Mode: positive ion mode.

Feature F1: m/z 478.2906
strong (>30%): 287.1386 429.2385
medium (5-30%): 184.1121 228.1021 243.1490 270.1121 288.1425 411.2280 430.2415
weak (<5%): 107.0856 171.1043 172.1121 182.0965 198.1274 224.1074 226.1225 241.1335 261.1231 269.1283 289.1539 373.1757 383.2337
Best ion formula, uncertain: C25H40N3O6+. Confidence 0.77. tR 3.1 min.
Peak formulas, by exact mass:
  429.2385: C24H33N2O5+ (CH7NO lost)
  411.2280: C24H31N2O4+ (CH9NO2 lost)
  287.1386: C16H19N2O3+ (C9H21NO3 lost)
  243.1490: C15H19N2O+
  228.1021: C14H14NO2+
  184.1121: C13H14N+
  172.1121: C12H14N+

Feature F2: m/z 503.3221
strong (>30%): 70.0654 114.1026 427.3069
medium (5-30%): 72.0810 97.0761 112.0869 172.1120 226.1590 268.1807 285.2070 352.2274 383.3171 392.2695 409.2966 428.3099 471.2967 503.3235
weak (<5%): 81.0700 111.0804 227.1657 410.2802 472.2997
C27H43N4O5+; most likely C27H42N4O5 as [M+H]+. No structure assigned. Confidence 0.82. tR 2.9 min.
Peak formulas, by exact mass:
  503.3235: C27H43N4O5+ (precursor)
  471.2967: C26H39N4O4+ (CH4O lost)
  427.3069: C25H39N4O2+ (C2H4O3 lost)
  410.2802: C25H36N3O2+ (C2H7NO3 lost)
  392.2695: C25H34N3O+ (C2H9NO4 lost)
  352.2274: C23H30NO2+ (C4H13N3O3 lost)
  268.1807: C17H22N3+
  226.1590: C16H20N+
  172.1120: C12H14N+
  114.1026: C5H12N3+
  112.0869: C5H10N3+
  111.0804: C7H11O+
  97.0761: C5H9N2+
  72.0810: C4H10N+
  70.0654: C4H8N+

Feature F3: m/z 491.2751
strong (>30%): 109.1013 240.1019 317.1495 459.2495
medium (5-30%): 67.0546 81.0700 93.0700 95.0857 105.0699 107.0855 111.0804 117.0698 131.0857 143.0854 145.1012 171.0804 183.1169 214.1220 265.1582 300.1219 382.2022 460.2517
Candidate ion formulas, none certain: C26H39N2O7+ (96% of fragment height). Neutral losses: CH4O to 459.2495. Small ions: 143.0854 C11H11+, 117.0698 C9H9+, 111.0804 C7H11O+, 109.1013 C8H13+, 107.0855 C8H11+, 105.0699 C8H9+, 95.0857 C7H11+, 93.0700 C7H9+, 81.0700 C6H9+, 67.0546 C5H7+. tR 3.2 min.

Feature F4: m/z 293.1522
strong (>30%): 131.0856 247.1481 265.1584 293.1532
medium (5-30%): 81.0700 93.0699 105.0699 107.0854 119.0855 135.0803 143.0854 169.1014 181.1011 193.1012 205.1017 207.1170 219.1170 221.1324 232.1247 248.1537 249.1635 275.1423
Best ion formula, uncertain: C20H21O2+. Confidence 0.78. tR 3.1 min.
Peak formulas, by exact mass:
  293.1532: C20H21O2+ (precursor)
  275.1423: C20H19O+ (H2O lost)
  265.1584: C19H21O+ (CO lost)
  249.1635: C19H21+ (CO2 lost)
  247.1481: C19H19+ (CH2O2 lost)
  232.1247: C18H16+•
  221.1324: C17H17+ (C3H4O2 lost)
  219.1170: C17H15+ (C3H6O2 lost)
  207.1170: C16H15+ (C4H6O2 lost)
  205.1017: C16H13+ (C4H8O2 lost)
  193.1012: C15H13+ (C5H8O2 lost)
  181.1011: C14H13+ (C6H8O2 lost)
  169.1014: C13H13+ (C7H8O2 lost)
  143.0854: C11H11+ (C9H10O2 lost)
  135.0803: C9H11O+ (C11H10O lost)
  119.0855: C9H11+ (C11H10O2 lost)
  107.0854: C8H11+ (C12H10O2 lost)
  105.0699: C8H9+ (C12H12O2 lost)
  93.0699: C7H9+
  81.0700: C6H9+

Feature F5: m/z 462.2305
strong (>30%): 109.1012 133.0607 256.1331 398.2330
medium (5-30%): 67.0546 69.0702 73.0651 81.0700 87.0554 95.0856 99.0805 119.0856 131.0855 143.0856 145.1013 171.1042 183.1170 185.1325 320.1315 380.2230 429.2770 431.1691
Small ions: 143.0856 C11H11+, 119.0856 C9H11+, 109.1012 C8H13+, 99.0805 C6H11O+, 95.0856 C7H11+, 87.0554 C3H7N2O+, 81.0700 C6H9+, 73.0651 C4H9O+, 69.0702 C5H9+, 67.0546 C5H7+. tR 3.2 min.

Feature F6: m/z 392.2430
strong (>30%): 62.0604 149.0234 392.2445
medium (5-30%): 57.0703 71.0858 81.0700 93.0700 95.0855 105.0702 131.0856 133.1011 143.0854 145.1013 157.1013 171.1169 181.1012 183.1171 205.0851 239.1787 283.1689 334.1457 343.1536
Best ion formula, uncertain: C22H34NO5+. Confidence 0.77. tR 2.8 min.
Peak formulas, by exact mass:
  392.2445: C22H34NO5+ (precursor)
  283.1689: C19H23O2+ (C3H11NO3 lost)
  239.1787: C18H23+ (C4H11NO5 lost)
  205.0851: C12H13O3+ (C10H21NO2 lost)
  183.1171: C14H15+
  181.1012: C14H13+
  171.1169: C13H15+
  157.1013: C12H13+
  149.0234: C8H5O3+
  143.0854: C11H11+
  133.1011: C10H13+
  105.0702: C8H9+
  95.0855: C7H11+
  93.0700: C7H9+
  81.0700: C6H9+
  71.0858: C5H11+
  62.0604: C2H8NO+
  57.0703: C4H9+

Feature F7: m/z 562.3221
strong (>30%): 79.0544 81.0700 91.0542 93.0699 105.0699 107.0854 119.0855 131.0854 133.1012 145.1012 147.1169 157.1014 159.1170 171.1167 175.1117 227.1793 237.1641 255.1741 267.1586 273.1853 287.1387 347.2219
C27H48NO11+; most likely C27H44O11 as [M+NH4]+. No structure assigned. Confidence 0.98. tR 3.0 min.
Peak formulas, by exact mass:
  273.1853: C18H25O2+
  267.1586: C15H23O4+
  255.1741: C18H23O+
  237.1641: C18H21+
  227.1793: C17H23+
  175.1117: C12H15O+
  171.1167: C13H15+
  159.1170: C12H15+
  157.1014: C12H13+
  147.1169: C11H15+
  133.1012: C10H13+
  119.0855: C9H11+
  107.0854: C8H11+
  105.0699: C8H9+
  93.0699: C7H9+
  91.0542: C7H7+
  81.0700: C6H9+
  79.0544: C6H7+

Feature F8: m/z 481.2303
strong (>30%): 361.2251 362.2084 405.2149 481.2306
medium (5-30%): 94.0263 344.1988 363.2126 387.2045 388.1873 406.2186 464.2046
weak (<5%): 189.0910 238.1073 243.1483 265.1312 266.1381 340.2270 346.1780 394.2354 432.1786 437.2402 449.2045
C25H34N2NaO6+; most likely C25H34N2O6 as [M+Na]+. No structure assigned. This ion alone may not settle the call. Confidence 0.73. tR 3.1 min.
Peak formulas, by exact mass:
  481.2306: C25H34N2NaO6+ (precursor)
  464.2046: C25H31NNaO6+ (NH3 lost)
  405.2149: C23H30N2NaO3+ (C2H4O3 lost)
  388.1873: C23H27NNaO3+ (C2H7NO3 lost)
  387.2045: C23H28N2NaO2+ (C2H6O4 lost)
  362.2084: C22H29NNaO2+ (C3H5NO4 lost)
  361.2251: C22H30N2NaO+ (C3H4O5 lost)
  344.1988: C22H27NNaO+ (C3H7NO5 lost)
  94.0263: C3H5NNaO+

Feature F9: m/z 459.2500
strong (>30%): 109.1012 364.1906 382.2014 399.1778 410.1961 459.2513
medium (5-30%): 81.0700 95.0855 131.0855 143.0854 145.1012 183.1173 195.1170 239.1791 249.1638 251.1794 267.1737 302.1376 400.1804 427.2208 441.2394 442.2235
Neutral losses: NH3 to 442.2235, H2O to 441.2394. Small ions: 143.0854 C11H11+, 109.1012 C8H13+, 95.0855 C7H11+, 81.0700 C6H9+. tR 3.0 min.

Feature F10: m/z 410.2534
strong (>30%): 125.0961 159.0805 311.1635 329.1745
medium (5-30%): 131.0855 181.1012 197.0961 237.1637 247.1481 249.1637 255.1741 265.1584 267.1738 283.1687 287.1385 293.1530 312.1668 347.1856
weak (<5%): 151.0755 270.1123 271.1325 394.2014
C22H36NO6+; most likely C22H32O6 as [M+NH4]+. No structure assigned. Confidence 0.72. tR 3.1 min.
Peak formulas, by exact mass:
  347.1856: C20H27O5+ (C2H9NO lost)
  329.1745: C20H25O4+ (C2H11NO2 lost)
  311.1635: C20H23O3+ (C2H13NO3 lost)
  293.1530: C20H21O2+ (C2H15NO4 lost)
  283.1687: C19H23O2+ (C3H13NO4 lost)
  267.1738: C19H23O+ (C3H13NO5 lost)
  265.1584: C19H21O+ (C3H15NO5 lost)
  249.1637: C19H21+ (C3H15NO6 lost)
  247.1481: C19H19+ (C3H17NO6 lost)
  197.0961: C14H13O+
  181.1012: C14H13+
  159.0805: C11H11O+
  151.0755: C9H11O2+
  125.0961: C8H13O+

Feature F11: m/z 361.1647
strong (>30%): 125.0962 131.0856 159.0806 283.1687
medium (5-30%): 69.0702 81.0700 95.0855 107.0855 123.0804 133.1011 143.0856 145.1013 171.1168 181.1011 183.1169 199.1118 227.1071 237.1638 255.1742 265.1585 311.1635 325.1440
C20H25O6+; most likely C20H24O6 as [M+H]+. No structure assigned. Confidence 0.77. tR 3.1 min.
Candidates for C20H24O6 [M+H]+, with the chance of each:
  Triptolide, CC(C)C12OC1C1OC13C1(C)CCC4=C(COC4=O)C1CC1OC13C2O (17%)
  other (83%)
Peak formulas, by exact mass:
  325.1440: C20H21O4+ (2 H2O lost)
  283.1687: C19H23O2+ (CH2O4 lost)
  265.1585: C19H21O+ (CH4O5 lost)
  255.1742: C18H23O+ (C2H2O5 lost)
  237.1638: C18H21+ (C2H4O6 lost)
  227.1071: C15H15O2+ (C5H10O4 lost)
  199.1118: C14H15O+ (C6H10O5 lost)
  183.1169: C14H15+ (C6H10O6 lost)
  181.1011: C14H13+ (C6H12O6 lost)
  171.1168: C13H15+ (C7H10O6 lost)
  159.0806: C11H11O+
  143.0856: C11H11+
  133.1011: C10H13+
  125.0962: C8H13O+
  123.0804: C8H11O+
  107.0855: C8H11+
  95.0855: C7H11+
  81.0700: C6H9+
  69.0702: C5H9+

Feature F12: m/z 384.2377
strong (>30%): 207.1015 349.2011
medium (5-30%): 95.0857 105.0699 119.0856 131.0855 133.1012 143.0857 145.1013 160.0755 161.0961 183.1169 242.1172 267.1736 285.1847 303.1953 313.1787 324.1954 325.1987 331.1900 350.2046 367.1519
Likely CC1CCC2(C)C(CC(O)C(O)C23CO3)C1(C)CCC1=CC(O)OC1=O (C20H30O6, [M+NH4]+). Confidence 0.76. tR 2.9 min.
Candidates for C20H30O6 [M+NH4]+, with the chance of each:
  CC1CCC2(C)C(CC(O)C(O)C23CO3)C1(C)CCC1=CC(O)OC1=O (76%)
  other (24%)
Peak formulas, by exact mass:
  349.2011: C20H29O5+ (H2O + NH3 lost)
  331.1900: C20H27O4+ (2 H2O + NH3 lost)
  313.1787: C20H25O3+ (H9NO3 lost)
  303.1953: C19H27O3+ (CH7NO3 lost)
  285.1847: C19H25O2+ (CH9NO4 lost)
  267.1736: C19H23O+ (CH11NO5 lost)
  207.1015: C12H15O3+ (C8H19NO3 lost)
  183.1169: C14H15+
  161.0961: C11H13O+
  160.0755: C10H10NO+
  143.0857: C11H11+
  133.1012: C10H13+
  119.0856: C9H11+
  105.0699: C8H9+
  95.0857: C7H11+

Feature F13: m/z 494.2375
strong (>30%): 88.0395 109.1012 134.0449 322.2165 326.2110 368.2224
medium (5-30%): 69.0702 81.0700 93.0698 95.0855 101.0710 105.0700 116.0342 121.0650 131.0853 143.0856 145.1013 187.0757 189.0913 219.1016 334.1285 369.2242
Best ion formula, uncertain: C25H36NO9+. Confidence 0.59. tR 3.2 min.
Peak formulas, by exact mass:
  368.2224: C23H30NO3+ (C2H6O6 lost)
  334.1285: C17H20NO6+ (C8H16O3 lost)
  326.2110: C21H28NO2+ (C4H8O7 lost)
  322.2165: C22H28NO+ (C3H8O8 lost)
  219.1016: C13H15O3+
  189.0913: C12H13O2+
  187.0757: C12H11O2+
  143.0856: C11H11+
  134.0449: C4H8NO4+
  121.0650: C8H9O+
  116.0342: C4H6NO3+
  109.1012: C8H13+
  105.0700: C8H9+
  95.0855: C7H11+
  93.0698: C7H9+
  88.0395: C3H6NO2+
  81.0700: C6H9+
  69.0702: C5H9+

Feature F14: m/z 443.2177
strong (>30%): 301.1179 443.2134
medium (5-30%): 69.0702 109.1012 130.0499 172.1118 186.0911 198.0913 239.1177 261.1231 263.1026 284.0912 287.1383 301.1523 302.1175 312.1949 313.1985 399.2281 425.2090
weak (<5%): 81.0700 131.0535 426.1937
Composition C24H31N2O6+; not identified further. Likely class: Benzodioxoles. A better scan would help confirm this. Confidence 0.93. tR 3.1 min.
Peak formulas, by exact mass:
  443.2134: C24H31N2O6+ (precursor)
  425.2090: C24H29N2O5+ (H2O lost)
  399.2281: C23H31N2O4+ (CO2 lost)
  312.1949: C20H26NO2+ (C4H5NO4 lost)
  301.1179: C16H17N2O4+ (C8H14O2 lost)
  287.1383: C16H19N2O3+ (C8H12O3 lost)
  284.0912: C16H14NO4+ (C8H17NO2 lost)
  263.1026: C13H15N2O4+ (C11H16O2 lost)
  261.1231: C14H17N2O3+ (C10H14O3 lost)
  239.1177: C15H15N2O+
  198.0913: C13H12NO+
  186.0911: C12H12NO+
  172.1118: C12H14N+
  130.0499: C5H8NO3+
  109.1012: C8H13+
  81.0700: C6H9+
  69.0702: C5H9+

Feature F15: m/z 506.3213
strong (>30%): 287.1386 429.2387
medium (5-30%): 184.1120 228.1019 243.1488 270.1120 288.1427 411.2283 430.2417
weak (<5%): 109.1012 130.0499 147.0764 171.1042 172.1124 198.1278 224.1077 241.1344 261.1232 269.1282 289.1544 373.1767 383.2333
Candidate ion formulas, none certain: C27H44N3O6+ (84% of fragment height). tR 3.1 min.

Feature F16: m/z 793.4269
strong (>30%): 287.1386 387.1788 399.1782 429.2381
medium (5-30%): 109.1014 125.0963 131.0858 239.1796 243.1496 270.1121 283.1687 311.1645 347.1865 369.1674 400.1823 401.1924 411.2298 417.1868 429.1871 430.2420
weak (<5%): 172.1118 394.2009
Small ions: 125.0963 C8H13O+, 109.1014 C8H13+. tR 3.1 min.

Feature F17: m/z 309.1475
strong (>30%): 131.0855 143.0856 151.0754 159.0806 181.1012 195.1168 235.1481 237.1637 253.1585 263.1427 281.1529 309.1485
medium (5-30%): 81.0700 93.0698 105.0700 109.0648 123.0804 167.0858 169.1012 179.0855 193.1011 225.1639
Best ion formula, uncertain: C20H21O3+. Confidence 0.78. tR 3.0 min.
Peak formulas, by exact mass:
  309.1485: C20H21O3+ (precursor)
  281.1529: C19H21O2+ (CO lost)
  263.1427: C19H19O+ (CH2O2 lost)
  253.1585: C18H21O+ (C2O2 lost)
  237.1637: C18H21+ (C2O3 lost)
  235.1481: C18H19+ (C2H2O3 lost)
  225.1639: C17H21+ (C3O3 lost)
  195.1168: C15H15+ (C5H6O3 lost)
  193.1011: C15H13+ (C5H8O3 lost)
  181.1012: C14H13+ (C6H8O3 lost)
  179.0855: C14H11+ (C6H10O3 lost)
  169.1012: C13H13+ (C7H8O3 lost)
  167.0858: C13H11+ (C7H10O3 lost)
  159.0806: C11H11O+ (C9H10O2 lost)
  151.0754: C9H11O2+ (C11H10O lost)
  143.0856: C11H11+ (C9H10O3 lost)
  123.0804: C8H11O+ (C12H10O2 lost)
  109.0648: C7H9O+
  105.0700: C8H9+
  93.0698: C7H9+
  81.0700: C6H9+

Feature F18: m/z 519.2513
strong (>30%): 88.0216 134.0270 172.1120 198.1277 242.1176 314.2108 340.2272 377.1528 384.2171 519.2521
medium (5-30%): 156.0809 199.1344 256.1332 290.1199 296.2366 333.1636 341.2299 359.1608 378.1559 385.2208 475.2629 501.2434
C27H39N2O6S+; most likely C27H38N2O6S as [M+H]+. No structure assigned. Confidence 0.76. tR 2.9 min.
Peak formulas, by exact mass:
  519.2521: C27H39N2O6S+ (precursor)
  501.2434: C27H37N2O5S+ (H2O lost)
  475.2629: C26H39N2O4S+ (CO2 lost)
  384.2171: C23H30NO4+ (C4H9NO2S lost)
  377.1528: C19H25N2O4S+ (C8H14O2 lost)
  359.1608: C19H23N2O5+ (C8H16OS lost)
  340.2272: C22H30NO2+ (C5H9NO4S lost)
  333.1636: C18H25N2O2S+ (C9H14O4 lost)
  314.2108: C20H28NO2+
  296.2366: C21H30N+
  290.1199: C16H20NO2S+
  256.1332: C16H18NO2+
  242.1176: C15H16NO2+
  198.1277: C14H16N+
  172.1120: C12H14N+
  156.0809: C11H10N+
  134.0270: C4H8NO2S+
  88.0216: C3H6NS+

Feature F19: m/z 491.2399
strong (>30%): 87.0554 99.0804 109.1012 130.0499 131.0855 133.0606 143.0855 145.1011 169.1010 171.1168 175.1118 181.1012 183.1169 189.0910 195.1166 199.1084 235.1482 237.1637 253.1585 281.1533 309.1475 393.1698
Small ions: 171.1168 C13H15+, 169.1010 C13H13+, 143.0855 C11H11+, 130.0499 C5H8NO3+, 109.1012 C8H13+, 99.0804 C6H11O+, 87.0554 C3H7N2O+. tR 2.8 min.

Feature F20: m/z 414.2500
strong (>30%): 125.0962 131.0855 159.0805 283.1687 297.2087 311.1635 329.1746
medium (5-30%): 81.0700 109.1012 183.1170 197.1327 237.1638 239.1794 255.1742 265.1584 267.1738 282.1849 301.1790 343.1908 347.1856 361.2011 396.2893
Small ions: 125.0962 C8H13O+, 109.1012 C8H13+, 81.0700 C6H9+. tR 3.2 min.

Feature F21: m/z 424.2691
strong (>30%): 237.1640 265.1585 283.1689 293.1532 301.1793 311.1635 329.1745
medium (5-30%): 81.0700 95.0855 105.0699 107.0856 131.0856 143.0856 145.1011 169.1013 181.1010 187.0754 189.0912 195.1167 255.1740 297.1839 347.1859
C23H38NO6+; most likely C23H34O6 as [M+NH4]+. No structure assigned. Confidence 0.98. tR 3.2 min.
Peak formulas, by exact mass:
  347.1859: C20H27O5+ (C3H11NO lost)
  329.1745: C20H25O4+ (C3H13NO2 lost)
  311.1635: C20H23O3+ (C3H15NO3 lost)
  297.1839: C20H25O2+ (C3H13NO4 lost)
  293.1532: C20H21O2+ (C3H17NO4 lost)
  195.1167: C15H15+
  189.0912: C12H13O2+
  187.0754: C12H11O2+
  181.1010: C14H13+
  169.1013: C13H13+
  143.0856: C11H11+
  107.0856: C8H11+
  105.0699: C8H9+
  95.0855: C7H11+
  81.0700: C6H9+

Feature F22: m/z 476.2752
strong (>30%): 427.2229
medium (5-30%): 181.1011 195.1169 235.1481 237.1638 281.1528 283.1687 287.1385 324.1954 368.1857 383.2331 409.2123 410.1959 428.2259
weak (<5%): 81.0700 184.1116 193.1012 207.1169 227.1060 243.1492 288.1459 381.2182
Candidate ion formulas, none certain: C25H38N3O6+ (90% of fragment height). tR 3.1 min.

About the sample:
Source given for the study: environmental samples
Instrument: Q Exactive
Preparation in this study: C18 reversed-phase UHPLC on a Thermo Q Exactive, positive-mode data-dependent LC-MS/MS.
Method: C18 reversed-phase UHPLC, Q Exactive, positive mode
Title: EMP 500 Metabolomics
